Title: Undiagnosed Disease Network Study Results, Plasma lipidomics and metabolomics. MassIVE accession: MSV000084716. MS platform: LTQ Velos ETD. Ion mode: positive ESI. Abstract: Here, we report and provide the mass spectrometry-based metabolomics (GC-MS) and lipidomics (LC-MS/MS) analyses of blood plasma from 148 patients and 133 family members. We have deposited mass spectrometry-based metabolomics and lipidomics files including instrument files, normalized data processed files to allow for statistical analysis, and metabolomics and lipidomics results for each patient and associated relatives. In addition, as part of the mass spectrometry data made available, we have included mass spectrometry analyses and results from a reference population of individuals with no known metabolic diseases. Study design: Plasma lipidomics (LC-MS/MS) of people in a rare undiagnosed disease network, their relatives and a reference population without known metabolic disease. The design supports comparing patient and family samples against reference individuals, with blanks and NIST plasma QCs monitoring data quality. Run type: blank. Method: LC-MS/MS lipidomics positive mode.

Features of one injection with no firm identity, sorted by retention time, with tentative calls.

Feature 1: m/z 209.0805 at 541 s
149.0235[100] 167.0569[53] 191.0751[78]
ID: Composition C11H13O4+; not identified further. This scan alone may not settle the call. Some main peaks are unassigned, so the spectrum may be mixed.

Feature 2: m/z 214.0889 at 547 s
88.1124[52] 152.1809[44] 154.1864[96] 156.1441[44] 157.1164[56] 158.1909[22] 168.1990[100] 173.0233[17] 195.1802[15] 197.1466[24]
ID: Small ions: 88.1124 C5H14N+. No confident formula. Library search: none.

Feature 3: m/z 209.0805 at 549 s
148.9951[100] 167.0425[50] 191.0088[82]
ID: Tentative composition C11H13O4+. This scan alone may not settle the call. Some main peaks are unassigned, so the spectrum may be mixed.

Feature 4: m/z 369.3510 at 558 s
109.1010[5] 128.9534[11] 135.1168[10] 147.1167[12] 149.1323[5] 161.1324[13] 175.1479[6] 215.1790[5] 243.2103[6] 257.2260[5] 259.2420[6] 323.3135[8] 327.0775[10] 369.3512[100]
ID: [M+H-H2O]+ of C27H46O; best candidate, uncertain: Cholesterol, CC(C)CCCC(C)C1CCC2C3CC=C4CC(O)CCC4(C)C3CCC12C. Likely class: Steroids and steroid derivatives.
Assigned peaks: m/z 109.1010 C8H13+; m/z 135.1168 C10H15+; m/z 147.1167 C11H15+; m/z 149.1323 C11H17+; m/z 161.1324 C12H17+; m/z 175.1479 C13H19+; m/z 215.1790 C16H23+; m/z 243.2103 C18H27+; m/z 257.2260 C19H29+; m/z 259.2420 C19H31+; m/z 369.3512 precursor
Structure candidates for C27H46O [M+H-H2O]+, most likely first: Cholesterol, CC(C)CCCC(C)C1CCC2C3CC=C4CC(O)CCC4(C)C3CCC12C 0.60; something else 0.40

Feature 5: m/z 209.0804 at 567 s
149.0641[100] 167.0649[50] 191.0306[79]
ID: Ion C11H13O4+, likely [M+H]+ of C11H12O4; structure open. Some main peaks are unassigned, so the spectrum may be mixed.

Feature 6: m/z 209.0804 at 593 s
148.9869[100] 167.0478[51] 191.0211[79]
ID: Tentative composition C11H13O4+. This scan alone may not settle the call. Some main peaks are unassigned, so the spectrum may be mixed.

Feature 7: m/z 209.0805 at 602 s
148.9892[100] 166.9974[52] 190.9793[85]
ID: Tentative composition C11H13O4+. Some main peaks are unassigned, so the spectrum may be mixed.

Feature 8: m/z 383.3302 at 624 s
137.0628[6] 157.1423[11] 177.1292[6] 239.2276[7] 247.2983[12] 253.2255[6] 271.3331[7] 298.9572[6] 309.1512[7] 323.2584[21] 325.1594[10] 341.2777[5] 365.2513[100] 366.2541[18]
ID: Tentative composition C27H43O+. This scan alone may not settle the call.

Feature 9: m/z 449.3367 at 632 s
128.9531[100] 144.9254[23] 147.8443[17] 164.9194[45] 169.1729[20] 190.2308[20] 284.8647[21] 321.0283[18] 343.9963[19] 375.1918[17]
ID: Tentative composition C26H45N2O4+. This scan alone may not settle the call.

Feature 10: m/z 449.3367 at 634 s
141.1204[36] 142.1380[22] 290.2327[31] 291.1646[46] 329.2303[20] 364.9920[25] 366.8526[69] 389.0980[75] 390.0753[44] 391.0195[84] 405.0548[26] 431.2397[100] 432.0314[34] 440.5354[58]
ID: Tentative composition C26H45N2O4+. This scan alone may not settle the call. Some main peaks are unassigned, so the spectrum may be mixed.

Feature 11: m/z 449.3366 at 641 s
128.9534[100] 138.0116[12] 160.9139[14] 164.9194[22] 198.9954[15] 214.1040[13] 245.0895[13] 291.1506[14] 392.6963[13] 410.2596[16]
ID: Tentative composition C26H45N2O4+. This scan alone may not settle the call.

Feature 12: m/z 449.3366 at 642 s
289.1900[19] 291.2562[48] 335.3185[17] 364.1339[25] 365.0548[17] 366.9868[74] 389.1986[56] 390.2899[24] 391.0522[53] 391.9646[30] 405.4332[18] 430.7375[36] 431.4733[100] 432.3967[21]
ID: Tentative composition C26H45N2O4+. This scan alone may not settle the call. Some main peaks are unassigned, so the spectrum may be mixed.

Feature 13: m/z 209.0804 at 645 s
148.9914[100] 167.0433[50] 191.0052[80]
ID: Tentative composition C11H13O4+. This scan alone may not settle the call. Some main peaks are unassigned, so the spectrum may be mixed.

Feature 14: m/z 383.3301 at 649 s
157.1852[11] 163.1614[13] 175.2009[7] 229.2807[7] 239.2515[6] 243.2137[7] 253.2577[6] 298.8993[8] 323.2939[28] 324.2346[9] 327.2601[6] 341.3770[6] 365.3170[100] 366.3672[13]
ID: Tentative composition C27H43O+.

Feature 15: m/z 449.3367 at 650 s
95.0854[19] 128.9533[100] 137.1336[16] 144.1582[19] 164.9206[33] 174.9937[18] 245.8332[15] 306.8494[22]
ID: Tentative composition C26H45N2O4+. This scan alone may not settle the call.

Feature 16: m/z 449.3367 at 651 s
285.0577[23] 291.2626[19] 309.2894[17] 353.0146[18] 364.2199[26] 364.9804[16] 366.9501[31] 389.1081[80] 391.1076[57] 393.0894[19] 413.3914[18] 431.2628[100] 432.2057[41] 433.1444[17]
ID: Tentative composition C26H45N2O4+. This scan alone may not settle the call. Some main peaks are unassigned, so the spectrum may be mixed.

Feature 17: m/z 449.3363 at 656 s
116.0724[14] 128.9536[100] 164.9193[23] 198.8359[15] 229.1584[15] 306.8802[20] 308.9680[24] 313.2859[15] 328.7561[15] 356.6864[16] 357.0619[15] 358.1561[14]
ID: Tentative composition C26H45N2O4+. This scan alone may not settle the call.

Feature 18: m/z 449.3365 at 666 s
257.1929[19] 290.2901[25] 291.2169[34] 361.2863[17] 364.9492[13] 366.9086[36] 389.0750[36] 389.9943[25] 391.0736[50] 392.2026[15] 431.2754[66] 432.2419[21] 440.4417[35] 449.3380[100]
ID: Tentative composition C26H45N2O4+. This scan alone may not settle the call. Some main peaks are unassigned, so the spectrum may be mixed.

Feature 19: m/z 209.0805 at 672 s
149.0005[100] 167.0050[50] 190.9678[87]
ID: Composition C11H13O4+; not identified further. This scan alone may not settle the call. Some main peaks are unassigned, so the spectrum may be mixed.

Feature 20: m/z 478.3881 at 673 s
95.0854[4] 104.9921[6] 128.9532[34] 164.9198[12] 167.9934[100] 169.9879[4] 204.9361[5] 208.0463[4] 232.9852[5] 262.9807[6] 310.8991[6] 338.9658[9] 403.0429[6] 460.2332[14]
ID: Tentative composition C29H52NO4+. This scan alone may not settle the call. Some main peaks are unassigned, so the spectrum may be mixed.

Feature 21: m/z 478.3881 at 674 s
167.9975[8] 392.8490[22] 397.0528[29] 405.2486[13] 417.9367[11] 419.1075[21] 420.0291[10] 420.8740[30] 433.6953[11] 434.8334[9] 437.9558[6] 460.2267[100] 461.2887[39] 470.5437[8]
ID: Tentative composition C29H52NO4+. This scan alone may not settle the call. Some main peaks are unassigned, so the spectrum may be mixed.

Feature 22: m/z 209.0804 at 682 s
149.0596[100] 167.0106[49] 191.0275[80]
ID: Ion C11H13O4+, likely [M+H]+ of C11H12O4; structure open. Some main peaks are unassigned, so the spectrum may be mixed.

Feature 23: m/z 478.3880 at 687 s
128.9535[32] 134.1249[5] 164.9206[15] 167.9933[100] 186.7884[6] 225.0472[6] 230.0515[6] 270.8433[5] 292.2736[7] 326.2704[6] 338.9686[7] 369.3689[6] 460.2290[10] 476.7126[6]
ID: Tentative composition C29H52NO4+. This scan alone may not settle the call. Some main peaks are unassigned, so the spectrum may be mixed.

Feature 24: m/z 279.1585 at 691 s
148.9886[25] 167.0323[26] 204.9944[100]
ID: Tentative composition C16H23O4+. Some main peaks are unassigned, so the spectrum may be mixed.

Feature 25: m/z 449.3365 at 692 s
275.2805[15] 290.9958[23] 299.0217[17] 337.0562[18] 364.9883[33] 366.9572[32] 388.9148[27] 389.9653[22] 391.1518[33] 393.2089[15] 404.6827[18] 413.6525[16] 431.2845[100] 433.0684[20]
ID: Tentative composition C26H45N2O4+. This scan alone may not settle the call. Some main peaks are unassigned, so the spectrum may be mixed.

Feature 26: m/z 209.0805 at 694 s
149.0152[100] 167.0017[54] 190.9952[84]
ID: Composition C11H13O4+; not identified further. This scan alone may not settle the call. Some main peaks are unassigned, so the spectrum may be mixed.

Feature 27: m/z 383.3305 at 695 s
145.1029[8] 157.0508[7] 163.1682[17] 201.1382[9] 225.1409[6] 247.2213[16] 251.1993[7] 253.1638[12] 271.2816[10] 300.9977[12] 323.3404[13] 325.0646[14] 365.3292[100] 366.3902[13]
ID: Tentative composition C27H43O+. This scan alone may not settle the call.

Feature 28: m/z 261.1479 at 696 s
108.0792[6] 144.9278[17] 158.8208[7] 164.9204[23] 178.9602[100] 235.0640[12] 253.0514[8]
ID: Tentative composition C16H21O3+. This scan alone may not settle the call.

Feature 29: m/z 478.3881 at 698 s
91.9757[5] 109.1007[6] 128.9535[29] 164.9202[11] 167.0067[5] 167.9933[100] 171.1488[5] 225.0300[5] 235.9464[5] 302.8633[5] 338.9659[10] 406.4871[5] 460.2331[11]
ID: Tentative composition C29H52NO4+. This scan alone may not settle the call. Some main peaks are unassigned, so the spectrum may be mixed.
